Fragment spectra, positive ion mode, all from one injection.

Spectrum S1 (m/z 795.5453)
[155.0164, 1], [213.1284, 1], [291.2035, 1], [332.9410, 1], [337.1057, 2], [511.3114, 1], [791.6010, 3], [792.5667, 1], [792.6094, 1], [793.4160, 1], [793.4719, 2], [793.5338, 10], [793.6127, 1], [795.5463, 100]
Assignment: Tentative composition C39H80NaO14+. Another ion of the same compound would help confirm this. tR 380 s.

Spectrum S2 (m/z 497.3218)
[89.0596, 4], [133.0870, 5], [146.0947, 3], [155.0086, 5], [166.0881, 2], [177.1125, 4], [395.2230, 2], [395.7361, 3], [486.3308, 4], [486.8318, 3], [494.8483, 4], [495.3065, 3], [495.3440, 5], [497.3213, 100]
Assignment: Low-mass fragments fit 89.0596 C4H9O2+. Formula: undetermined. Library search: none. tR 380 s.

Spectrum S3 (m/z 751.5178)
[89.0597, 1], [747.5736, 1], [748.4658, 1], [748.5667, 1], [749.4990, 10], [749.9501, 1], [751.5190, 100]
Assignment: Tentative composition C37H76NaO13+. Another ion of the same compound would help confirm this. tR 381 s.

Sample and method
Organism: Homo sapiens
Acquired on: maXis
Run details: material: feces
Title: Danone fermentation study
Keywords: fecal, fermentation, fermented foods
Accession: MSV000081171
